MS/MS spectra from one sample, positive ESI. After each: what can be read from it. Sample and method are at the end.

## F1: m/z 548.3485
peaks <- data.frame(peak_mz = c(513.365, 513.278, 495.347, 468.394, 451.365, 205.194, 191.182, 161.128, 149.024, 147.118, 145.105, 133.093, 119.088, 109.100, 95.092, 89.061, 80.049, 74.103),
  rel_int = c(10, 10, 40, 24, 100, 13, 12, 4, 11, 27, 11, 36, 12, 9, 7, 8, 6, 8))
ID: Neutral losses: SO3 to 468.394. Low-mass fragments fit 89.061 C4H9O2+. Retention 475 s.

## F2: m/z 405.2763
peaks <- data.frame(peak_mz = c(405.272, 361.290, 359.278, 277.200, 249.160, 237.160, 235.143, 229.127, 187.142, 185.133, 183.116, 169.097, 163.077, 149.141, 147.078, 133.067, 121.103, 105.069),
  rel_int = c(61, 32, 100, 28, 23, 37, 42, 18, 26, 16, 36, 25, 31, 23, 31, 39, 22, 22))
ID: Neutral losses: CO2 to 361.290. Low-mass fragments fit 149.141 C5H17N4O+. Retention 476 s.

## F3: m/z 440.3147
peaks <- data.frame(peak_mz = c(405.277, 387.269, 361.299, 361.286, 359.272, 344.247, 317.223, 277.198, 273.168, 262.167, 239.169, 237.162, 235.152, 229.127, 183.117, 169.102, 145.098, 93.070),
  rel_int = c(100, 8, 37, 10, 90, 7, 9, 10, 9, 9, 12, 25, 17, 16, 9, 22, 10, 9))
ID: Neutral losses: H2O + NH3 to 405.277. Main product ions: 405.277 C28H37O2+, 359.272 C27H35+. Best ion formula, uncertain: C28H42NO3+. (p = 0.60). Retention 476 s.

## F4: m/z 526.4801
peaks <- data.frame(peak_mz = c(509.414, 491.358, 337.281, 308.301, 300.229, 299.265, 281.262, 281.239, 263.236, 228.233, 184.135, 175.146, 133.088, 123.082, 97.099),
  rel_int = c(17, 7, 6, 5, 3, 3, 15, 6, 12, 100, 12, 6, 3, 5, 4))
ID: Best ion formula, uncertain: C32H64NO4+. This scan alone may not settle the call. (p = 0.74). Retention 478 s.

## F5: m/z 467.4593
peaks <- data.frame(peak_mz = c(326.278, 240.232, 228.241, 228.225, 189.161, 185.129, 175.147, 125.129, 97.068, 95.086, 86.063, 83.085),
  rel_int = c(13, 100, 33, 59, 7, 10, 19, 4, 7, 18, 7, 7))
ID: Low-mass fragments fit 95.086 C7H11+, 83.085 C6H11+. Retention 481 s.

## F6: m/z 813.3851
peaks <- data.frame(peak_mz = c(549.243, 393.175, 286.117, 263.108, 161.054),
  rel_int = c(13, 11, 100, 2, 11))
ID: Likely formula C45H58O12 ([M+Na]+, ion C45H58NaO12+). Another ion of the same compound would help confirm this. (p = 0.72). Retention 481 s.

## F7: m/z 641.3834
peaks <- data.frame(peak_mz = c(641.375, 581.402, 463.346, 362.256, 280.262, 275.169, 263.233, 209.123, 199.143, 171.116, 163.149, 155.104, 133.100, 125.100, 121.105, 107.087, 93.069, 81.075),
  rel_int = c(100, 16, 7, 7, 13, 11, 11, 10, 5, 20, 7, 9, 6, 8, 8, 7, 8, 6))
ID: Tentatively 3-O-cis-Coumaroylmaslinic acid, CC1(C)CCC2(C(=O)O)CCC3(C)C(=CCC4C5(C)CC(O)C(OC(=O)C=Cc6ccc(O)cc6)C(C)(C)C5CCC43C)C2C1 or a related isomer (C39H54O6, [M+Na]+). Another ion of the same compound would help confirm this. (p = 0.51). Retention 482 s.

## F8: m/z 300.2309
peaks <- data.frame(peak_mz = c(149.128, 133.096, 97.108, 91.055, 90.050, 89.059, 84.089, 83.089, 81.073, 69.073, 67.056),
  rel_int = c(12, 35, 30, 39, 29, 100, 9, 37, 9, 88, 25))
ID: Low-mass fragments fit 91.055 C7H7+, 89.059 C4H9O2+. Retention 483 s.

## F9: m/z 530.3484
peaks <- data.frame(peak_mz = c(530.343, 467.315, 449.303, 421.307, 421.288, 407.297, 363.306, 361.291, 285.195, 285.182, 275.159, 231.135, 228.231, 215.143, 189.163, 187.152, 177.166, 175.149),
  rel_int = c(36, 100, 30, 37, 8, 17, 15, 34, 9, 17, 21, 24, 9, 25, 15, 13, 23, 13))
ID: Assigned ions: 467.315 C30H43O4+, 449.303 C30H41O3+, 421.307 C29H41O2+, 361.291 C27H37+, 215.143 C15H19O+, 177.166 C13H21+. Best ion formula, uncertain: C31H48NO6+. (p = 0.60). Retention 483 s.

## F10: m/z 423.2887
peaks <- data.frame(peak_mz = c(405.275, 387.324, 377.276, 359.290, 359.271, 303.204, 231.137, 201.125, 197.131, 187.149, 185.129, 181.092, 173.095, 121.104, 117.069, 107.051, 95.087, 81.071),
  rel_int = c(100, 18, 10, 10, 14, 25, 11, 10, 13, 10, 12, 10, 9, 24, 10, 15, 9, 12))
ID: Neutral losses: CH2O2 + H2O to 359.271. Fragment formulas: 359.271 C27H35+, 231.137 C15H19O2+, 197.131 C15H17+, 81.071 C6H9+. Best ion formula, uncertain: C28H39O3+. Retention 484 s.

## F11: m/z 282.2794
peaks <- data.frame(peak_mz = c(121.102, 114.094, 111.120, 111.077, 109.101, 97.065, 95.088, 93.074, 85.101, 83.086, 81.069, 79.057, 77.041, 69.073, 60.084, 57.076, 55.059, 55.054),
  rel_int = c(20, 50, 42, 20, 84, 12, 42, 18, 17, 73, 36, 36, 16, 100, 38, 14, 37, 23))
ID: Fragments: 109.101 C8H13+, 83.086 C6H11+. Ion formula C18H36NO+; adduct and structure open. Possibly formed in the source. Much of the strong signal is not assigned to this ion. Retention 485 s.

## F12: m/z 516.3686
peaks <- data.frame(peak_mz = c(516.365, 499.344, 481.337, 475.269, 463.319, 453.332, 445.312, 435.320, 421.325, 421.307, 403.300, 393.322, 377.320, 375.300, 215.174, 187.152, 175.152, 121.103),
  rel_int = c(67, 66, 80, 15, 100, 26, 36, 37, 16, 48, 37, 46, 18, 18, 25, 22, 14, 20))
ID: Neutral losses: NH3 to 499.344. Fragments: 499.344 C31H47O5+, 463.319 C31H43O3+, 421.307 C29H41O2+, 403.300 C29H39O+. Best ion formula, uncertain: C31H50NO5+. (p = 0.83). Retention 490 s.

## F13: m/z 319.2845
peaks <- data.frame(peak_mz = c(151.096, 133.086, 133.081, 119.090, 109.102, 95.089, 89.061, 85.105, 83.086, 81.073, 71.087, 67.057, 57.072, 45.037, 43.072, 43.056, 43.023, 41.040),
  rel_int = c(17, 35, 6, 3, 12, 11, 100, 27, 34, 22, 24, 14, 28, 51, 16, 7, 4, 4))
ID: Peaks explained: 151.096 C6H15O4+, 109.102 C8H13+, 83.086 C6H11+. Likely Triethylene Glycol Monododecyl Ether, CCCCCCCCCCCCOCCOCCOCCO or a close isomer (C18H38O4, [M+H]+). (p = 0.77). Retention 491 s.
Structure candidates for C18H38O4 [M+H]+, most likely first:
  77% Triethylene Glycol Monododecyl Ether, CCCCCCCCCCCCOCCOCCOCCO
  4% 2-[2-[2-(3-methylundecoxy)ethoxy]ethoxy]ethanol, CCCCCCCCC(C)CCOCCOCCOCCO
  4% 2-[2-[2-(5-methylundecoxy)ethoxy]ethoxy]ethanol, CCCCCCC(C)CCCCOCCOCCOCCO
  15% other

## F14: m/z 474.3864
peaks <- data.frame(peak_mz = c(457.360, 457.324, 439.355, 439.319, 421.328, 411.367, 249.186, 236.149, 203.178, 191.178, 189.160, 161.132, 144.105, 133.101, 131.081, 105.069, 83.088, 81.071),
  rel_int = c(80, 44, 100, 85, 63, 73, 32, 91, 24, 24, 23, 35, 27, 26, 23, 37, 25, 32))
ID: Neutral losses: NH3 to 457.360. Low-mass fragments fit 133.101 C10H13+, 131.081 C5H11N2O2+. Retention 492 s.

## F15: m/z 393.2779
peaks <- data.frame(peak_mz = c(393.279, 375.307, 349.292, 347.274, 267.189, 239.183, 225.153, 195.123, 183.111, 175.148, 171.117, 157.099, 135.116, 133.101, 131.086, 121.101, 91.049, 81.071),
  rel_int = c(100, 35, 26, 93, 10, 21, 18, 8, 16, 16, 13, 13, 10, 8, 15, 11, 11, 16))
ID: Neutral losses: CH2O2 to 347.274. Low-mass fragments fit 171.117 C13H15+, 131.086 C10H11+, 81.071 C6H9+. Retention 493 s.

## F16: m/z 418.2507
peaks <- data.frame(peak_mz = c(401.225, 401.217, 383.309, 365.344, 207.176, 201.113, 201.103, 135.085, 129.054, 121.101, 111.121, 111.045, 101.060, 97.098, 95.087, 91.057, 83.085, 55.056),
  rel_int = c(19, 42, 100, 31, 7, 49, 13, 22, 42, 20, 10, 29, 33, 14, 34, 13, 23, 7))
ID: Neutral losses: NH3 to 401.225. Low-mass fragments fit 121.101 C9H13+, 111.045 C6H7O2+, 83.085 C6H11+. Retention 495 s.

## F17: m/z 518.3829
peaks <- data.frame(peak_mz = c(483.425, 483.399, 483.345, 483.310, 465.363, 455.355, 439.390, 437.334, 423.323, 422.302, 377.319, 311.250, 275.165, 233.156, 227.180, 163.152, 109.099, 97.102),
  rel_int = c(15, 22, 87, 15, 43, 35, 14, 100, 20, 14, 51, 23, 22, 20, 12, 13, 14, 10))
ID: Neutral losses: H2O + NH3 to 483.345. Low-mass fragments fit 97.102 C7H13+. Retention 495 s.

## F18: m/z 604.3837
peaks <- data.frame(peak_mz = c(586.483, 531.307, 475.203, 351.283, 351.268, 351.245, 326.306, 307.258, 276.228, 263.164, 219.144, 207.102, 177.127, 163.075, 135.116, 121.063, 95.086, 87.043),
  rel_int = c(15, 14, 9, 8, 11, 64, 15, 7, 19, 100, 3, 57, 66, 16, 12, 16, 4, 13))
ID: Fragment formulas: 326.306 C20H40NO2+, 263.164 C16H23O3+, 207.102 C12H15O3+, 177.127 C12H17O+, 163.075 C10H11O2+, 121.063 C8H9O+. Likely Cc1cc(CCC(=O)OCCOCCOCCOC(=O)CCc2cc(C)c(O)c(C(C)(C)C)c2)cc(C(C)(C)C)c1O (C34H50O8, [M+NH4]+). (p = 0.76). Retention 495 s.
Structure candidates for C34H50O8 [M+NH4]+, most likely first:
  76% Cc1cc(CCC(=O)OCCOCCOCCOC(=O)CCc2cc(C)c(O)c(C(C)(C)C)c2)cc(C(C)(C)C)c1O
  24% other

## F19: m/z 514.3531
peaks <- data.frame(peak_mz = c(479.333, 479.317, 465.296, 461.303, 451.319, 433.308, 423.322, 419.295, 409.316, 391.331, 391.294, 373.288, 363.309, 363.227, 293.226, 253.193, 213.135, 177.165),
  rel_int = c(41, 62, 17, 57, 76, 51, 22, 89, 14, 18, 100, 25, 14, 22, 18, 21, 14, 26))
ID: Neutral losses: H2O + NH3 to 479.317. Best ion formula, uncertain: C24H53NO8P+. Another ion of the same compound would help confirm this. (p = 0.65). Retention 495 s.

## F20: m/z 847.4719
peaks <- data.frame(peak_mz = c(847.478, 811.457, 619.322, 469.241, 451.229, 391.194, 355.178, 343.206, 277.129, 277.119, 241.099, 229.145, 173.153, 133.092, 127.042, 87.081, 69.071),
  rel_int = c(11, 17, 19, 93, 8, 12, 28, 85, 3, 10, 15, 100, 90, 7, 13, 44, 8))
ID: Neutral losses: 2 H2O to 811.457. Low-mass fragments fit 69.071 C5H9+. Retention 495 s.

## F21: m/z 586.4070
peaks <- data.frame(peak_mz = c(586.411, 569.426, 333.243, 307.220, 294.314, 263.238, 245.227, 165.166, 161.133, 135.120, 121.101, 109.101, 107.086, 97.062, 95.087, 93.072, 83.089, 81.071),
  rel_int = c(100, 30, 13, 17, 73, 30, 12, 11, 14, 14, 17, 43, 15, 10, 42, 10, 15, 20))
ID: Low-mass fragments fit 109.101 C8H13+, 95.087 C7H11+, 81.071 C6H9+. Retention 496 s.

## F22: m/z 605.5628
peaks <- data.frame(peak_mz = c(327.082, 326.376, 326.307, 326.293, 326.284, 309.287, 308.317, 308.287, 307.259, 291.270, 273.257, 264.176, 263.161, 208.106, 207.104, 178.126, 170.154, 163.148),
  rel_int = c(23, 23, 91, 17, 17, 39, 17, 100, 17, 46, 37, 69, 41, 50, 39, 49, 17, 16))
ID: Low-mass fragments fit 163.148 C12H19+. Retention 496 s.

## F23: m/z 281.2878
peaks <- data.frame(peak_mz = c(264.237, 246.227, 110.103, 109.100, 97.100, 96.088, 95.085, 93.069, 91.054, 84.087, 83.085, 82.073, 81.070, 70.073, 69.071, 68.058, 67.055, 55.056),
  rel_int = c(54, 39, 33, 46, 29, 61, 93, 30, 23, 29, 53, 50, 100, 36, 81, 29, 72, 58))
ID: Low-mass fragments fit 69.071 C5H9+, 67.055 C5H7+, 55.056 C4H7+. Retention 498 s.

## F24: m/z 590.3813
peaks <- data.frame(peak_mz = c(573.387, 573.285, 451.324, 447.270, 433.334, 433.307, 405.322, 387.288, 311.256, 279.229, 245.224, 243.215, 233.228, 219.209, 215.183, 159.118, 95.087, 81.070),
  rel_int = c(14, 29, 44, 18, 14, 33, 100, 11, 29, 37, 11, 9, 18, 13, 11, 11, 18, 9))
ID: Low-mass fragments fit 95.087 C7H11+. Retention 498 s.

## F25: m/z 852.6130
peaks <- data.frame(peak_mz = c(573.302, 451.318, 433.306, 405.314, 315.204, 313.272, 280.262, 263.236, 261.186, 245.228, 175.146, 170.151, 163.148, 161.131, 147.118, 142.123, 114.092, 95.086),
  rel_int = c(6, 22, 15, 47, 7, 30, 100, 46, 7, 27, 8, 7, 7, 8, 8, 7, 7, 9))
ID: Low-mass fragments fit 163.148 C12H19+, 95.086 C7H11+. Retention 498 s.

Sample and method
Source given for the study: unidentified soil organisms
Mass spectrometer: TripleTOF 5600
Study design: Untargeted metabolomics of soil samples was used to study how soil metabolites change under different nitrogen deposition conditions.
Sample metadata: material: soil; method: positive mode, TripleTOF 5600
Title: Nitrogen deposition soil samples
